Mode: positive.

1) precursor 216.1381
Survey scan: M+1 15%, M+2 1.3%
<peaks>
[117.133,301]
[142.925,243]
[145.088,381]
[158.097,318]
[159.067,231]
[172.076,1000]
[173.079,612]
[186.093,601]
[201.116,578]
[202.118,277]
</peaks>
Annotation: Best ion formula, uncertain: C14H18NO+. A better scan would help confirm this. Elutes at 5.7 min. CE 15.

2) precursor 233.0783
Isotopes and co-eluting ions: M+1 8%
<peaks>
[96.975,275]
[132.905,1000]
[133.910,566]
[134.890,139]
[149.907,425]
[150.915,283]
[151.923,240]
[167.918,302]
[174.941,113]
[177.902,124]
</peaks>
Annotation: Likely inorganic or metal-containing ion. A better scan would help confirm this. Elutes at 5.7 min. CE 15.

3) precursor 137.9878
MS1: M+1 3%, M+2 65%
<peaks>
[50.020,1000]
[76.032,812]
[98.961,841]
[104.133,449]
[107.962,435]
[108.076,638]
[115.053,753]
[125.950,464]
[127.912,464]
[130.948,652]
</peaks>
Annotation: Likely inorganic or metal-containing ion. A better scan would help confirm this. Elutes at 5.8 min. CE 15.

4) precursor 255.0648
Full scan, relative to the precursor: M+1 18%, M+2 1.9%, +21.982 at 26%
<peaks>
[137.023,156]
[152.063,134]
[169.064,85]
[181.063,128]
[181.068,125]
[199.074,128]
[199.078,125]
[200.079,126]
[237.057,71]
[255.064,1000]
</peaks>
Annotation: Tentatively Daidzein, O=c1c(-c2ccc(O)cc2)coc2cc(O)ccc12 or a related isomer (C15H10O4, [M+H]+). Elutes at 5.9 min. CE 15.

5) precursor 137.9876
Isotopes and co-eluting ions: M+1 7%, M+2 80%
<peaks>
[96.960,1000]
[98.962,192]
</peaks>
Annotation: Likely inorganic or metal-containing ion. A better scan would help confirm this. Elutes at 6.1 min. CE 15.

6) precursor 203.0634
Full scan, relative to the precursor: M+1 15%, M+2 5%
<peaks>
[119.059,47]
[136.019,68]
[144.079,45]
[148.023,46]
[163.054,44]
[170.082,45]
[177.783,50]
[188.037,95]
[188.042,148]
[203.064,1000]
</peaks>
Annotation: Best ion formula, uncertain: C11H11N2S+. This spectrum alone may not be enough to confirm it. Elutes at 6.1 min. CE 15.

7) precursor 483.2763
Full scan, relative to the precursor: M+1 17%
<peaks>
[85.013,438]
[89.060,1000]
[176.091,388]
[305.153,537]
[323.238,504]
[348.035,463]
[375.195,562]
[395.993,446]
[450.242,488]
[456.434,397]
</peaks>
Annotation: No confident formula. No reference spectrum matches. Elutes at 6.1 min. CE 15.

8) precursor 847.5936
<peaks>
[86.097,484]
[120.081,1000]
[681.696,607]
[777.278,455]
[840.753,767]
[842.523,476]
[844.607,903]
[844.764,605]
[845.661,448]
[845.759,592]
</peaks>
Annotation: Best ion formula, uncertain: C48H84N2O8P+. Another ion of the same compound would help confirm this. Some main peaks are unassigned, so the spectrum may be mixed. The spectrum may be mixed. Elutes at 6.3 min. CE 15.

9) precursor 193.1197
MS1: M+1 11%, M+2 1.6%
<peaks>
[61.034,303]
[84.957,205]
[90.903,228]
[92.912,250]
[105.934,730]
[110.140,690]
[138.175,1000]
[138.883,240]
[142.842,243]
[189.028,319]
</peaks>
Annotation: No confident formula. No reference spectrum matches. Elutes at 6.4 min. CE 15.

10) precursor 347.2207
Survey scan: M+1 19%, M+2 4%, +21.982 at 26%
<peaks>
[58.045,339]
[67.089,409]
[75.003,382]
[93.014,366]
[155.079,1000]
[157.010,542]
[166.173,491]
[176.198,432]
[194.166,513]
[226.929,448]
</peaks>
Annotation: No confident formula. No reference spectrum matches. Elutes at 6.4 min. CE 15.

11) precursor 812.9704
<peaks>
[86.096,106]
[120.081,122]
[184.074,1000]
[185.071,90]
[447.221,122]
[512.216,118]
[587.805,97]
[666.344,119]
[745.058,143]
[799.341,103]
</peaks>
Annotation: No confident formula. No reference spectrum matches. The spectrum may be mixed. Elutes at 6.5 min. CE 15.

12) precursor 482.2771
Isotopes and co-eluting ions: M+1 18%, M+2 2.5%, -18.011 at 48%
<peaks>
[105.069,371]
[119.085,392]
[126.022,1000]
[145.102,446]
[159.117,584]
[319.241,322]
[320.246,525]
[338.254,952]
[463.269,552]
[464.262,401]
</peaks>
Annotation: No confident formula. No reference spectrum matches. Elutes at 6.6 min. CE 15.

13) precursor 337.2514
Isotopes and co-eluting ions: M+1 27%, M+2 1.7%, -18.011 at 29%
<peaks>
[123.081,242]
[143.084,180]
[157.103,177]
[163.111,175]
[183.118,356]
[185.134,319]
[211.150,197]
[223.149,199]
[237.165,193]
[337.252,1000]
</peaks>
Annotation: Best ion formula, uncertain: C24H33O+. Another ion of the same compound would help confirm this. Elutes at 6.6 min. CE 15.

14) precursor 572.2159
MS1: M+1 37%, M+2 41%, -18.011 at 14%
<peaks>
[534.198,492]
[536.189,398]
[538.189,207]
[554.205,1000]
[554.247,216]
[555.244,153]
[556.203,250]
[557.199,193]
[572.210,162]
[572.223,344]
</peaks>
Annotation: No confident formula. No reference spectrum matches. Elutes at 6.6 min. CE 15.

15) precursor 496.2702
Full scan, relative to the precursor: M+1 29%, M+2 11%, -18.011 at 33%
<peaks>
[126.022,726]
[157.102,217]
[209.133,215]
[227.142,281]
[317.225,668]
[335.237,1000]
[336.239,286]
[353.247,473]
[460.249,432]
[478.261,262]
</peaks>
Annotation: The ion is C26H42NO6S+. Elutes at 6.8 min. CE 15.

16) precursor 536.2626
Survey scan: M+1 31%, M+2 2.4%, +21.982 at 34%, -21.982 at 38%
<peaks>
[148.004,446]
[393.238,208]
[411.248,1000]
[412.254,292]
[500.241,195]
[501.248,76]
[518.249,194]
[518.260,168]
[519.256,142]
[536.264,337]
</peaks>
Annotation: The ion is C26H43NNaO7S+. Another ion of the same compound would help confirm this. Elutes at 6.8 min. CE 15.

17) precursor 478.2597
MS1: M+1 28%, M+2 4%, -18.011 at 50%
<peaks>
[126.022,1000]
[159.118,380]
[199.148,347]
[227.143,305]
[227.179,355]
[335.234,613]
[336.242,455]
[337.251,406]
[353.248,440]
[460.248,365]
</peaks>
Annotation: C26H40NO5S+; most likely C26H43NO7S as [M+H-2H2O]+. No structure assigned. Likely class: Steroids and steroid derivatives. Elutes at 6.8 min. CE 15.
Peak formulas, by exact mass: 353.248: C24H33O2+; 227.143: C16H19O+; 199.148: C15H19+; 159.118: C12H15+; 126.022: C2H8NO3S+

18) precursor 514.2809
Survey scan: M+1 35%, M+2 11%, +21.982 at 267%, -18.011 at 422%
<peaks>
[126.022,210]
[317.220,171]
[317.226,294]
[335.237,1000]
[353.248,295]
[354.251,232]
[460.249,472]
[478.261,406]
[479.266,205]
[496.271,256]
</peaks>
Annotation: Tentatively 7-oxo-taurodeoxycholate, CC(CCC(=O)NCCS(=O)(=O)O)C1CCC2C3C(=O)CC4CC(O)CCC4(C)C3CC(O)C12C (C26H43NO7S, [M+H]+). Elutes at 6.8 min. CE 15.
Possible structures for C26H43NO7S [M+H]+ (probability): 7-oxo-taurodeoxycholate, CC(CCC(=O)NCCS(=O)(=O)O)C1CCC2C3C(=O)CC4CC(O)CCC4(C)C3CC(O)C12C: 0.66; not listed: 0.34
Peak formulas, by exact mass: 478.261: C26H40NO5S+ loss of 2 H2O; 460.249: C23H40O7S+•; 353.248: C24H33O2+; 335.237: C24H31O+; 317.226: C24H29+; 126.022: C2H8NO3S+

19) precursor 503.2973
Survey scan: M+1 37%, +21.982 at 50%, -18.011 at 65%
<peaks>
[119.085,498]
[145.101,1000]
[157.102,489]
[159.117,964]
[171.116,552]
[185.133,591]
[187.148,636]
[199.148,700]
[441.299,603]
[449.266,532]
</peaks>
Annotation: Best ion formula, uncertain: C29H43O7+. Elutes at 6.9 min. CE 15.

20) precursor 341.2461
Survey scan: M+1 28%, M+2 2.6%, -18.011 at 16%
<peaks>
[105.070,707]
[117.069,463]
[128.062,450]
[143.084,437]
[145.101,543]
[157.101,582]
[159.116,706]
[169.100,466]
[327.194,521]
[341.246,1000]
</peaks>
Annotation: Best ion formula, uncertain: C23H33O2+. This spectrum alone may not be enough to confirm it. Elutes at 6.9 min. CE 15.

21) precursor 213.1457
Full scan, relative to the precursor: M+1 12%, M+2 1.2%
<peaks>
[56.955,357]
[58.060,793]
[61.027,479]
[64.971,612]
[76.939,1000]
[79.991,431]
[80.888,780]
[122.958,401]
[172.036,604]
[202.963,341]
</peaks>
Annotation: No confident formula. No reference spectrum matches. Elutes at 7.0 min. CE 15.

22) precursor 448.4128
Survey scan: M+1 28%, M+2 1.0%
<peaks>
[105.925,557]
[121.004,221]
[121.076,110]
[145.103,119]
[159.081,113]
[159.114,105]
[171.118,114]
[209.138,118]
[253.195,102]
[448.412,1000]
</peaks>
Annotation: No confident formula. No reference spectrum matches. Elutes at 7.0 min. CE 15.

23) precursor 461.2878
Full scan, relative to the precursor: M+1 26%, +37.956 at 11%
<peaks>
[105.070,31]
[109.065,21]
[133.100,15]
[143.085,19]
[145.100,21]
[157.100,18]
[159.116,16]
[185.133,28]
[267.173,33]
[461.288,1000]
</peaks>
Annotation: C27H41O6+; most likely C27H40O6 as [M+H]+. No structure assigned. Elutes at 7.0 min. CE 15.
Peak formulas, by exact mass: 461.288: precursor; 185.133: C14H17+; 145.100: C11H13+; 143.085: C11H11+; 109.065: C7H9O+; 105.070: C8H9+

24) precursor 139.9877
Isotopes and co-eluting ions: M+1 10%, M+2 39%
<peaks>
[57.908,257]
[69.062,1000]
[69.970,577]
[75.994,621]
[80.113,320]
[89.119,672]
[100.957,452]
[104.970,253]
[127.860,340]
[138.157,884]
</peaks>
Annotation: Likely inorganic or metal-containing ion. A better scan would help confirm this. Elutes at 7.1 min. CE 15.

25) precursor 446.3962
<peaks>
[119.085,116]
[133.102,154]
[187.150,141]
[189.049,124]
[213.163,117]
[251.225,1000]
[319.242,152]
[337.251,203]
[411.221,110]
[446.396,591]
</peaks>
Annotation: Candidate ion formulas, none certain: C29H52NO2+ (33% of fragment height). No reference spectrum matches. The spectrum may be mixed. Elutes at 7.1 min. CE 15.

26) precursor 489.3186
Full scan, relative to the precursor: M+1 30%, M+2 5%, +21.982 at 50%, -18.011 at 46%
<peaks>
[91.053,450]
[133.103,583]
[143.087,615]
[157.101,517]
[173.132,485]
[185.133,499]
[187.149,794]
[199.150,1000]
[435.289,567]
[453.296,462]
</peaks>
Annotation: The ion is C29H45O6+. Elutes at 7.2 min. CE 15.

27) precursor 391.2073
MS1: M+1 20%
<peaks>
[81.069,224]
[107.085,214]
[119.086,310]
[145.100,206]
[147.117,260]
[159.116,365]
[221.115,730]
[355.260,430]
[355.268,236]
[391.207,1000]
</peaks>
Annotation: No confident formula. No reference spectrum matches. Elutes at 7.2 min. CE 15.

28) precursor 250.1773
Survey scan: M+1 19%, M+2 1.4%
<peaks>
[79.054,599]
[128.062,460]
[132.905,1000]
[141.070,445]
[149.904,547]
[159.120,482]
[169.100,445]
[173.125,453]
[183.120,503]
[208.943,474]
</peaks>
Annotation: No confident formula. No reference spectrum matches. Elutes at 7.4 min. CE 15.

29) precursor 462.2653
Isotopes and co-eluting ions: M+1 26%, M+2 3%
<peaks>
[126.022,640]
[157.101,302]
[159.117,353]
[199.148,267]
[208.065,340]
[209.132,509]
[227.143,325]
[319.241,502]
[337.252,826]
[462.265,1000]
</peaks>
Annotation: No confident formula. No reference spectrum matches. Elutes at 7.4 min. CE 15.

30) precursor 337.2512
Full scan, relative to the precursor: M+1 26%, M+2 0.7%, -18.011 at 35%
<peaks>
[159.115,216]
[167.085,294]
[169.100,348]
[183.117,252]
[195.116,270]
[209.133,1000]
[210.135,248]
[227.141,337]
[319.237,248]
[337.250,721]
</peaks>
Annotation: No confident formula. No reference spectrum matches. Elutes at 7.5 min. CE 15.

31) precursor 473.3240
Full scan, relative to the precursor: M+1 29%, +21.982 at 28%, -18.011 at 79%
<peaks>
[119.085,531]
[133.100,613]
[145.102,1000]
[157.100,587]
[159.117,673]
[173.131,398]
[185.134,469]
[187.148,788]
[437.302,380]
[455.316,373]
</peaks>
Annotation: Precursor loses H2O to 455.316. No confident formula. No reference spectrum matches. Elutes at 7.5 min. CE 15.

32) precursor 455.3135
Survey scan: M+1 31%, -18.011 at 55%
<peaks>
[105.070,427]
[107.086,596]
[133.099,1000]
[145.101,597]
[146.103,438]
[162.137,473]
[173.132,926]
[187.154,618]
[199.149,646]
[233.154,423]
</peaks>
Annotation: Best ion formula, uncertain: C29H43O4+. Some main peaks are unassigned, so the spectrum may be mixed. Elutes at 7.5 min. CE 15.

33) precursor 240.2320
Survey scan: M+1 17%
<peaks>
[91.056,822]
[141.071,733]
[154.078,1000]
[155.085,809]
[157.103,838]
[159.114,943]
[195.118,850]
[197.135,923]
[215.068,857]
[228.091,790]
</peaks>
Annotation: Best ion formula, uncertain: C15H30NO+. May be an in-source fragment. Some main peaks are unassigned, so the spectrum may be mixed. Elutes at 7.6 min. CE 15.

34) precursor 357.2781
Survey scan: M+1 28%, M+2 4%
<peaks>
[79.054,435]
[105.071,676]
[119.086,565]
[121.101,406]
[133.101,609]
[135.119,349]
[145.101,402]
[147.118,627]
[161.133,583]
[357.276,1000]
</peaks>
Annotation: No confident formula. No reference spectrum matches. Elutes at 7.7 min. CE 15.

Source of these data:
MS platform: Waters SYNAPT G2-S
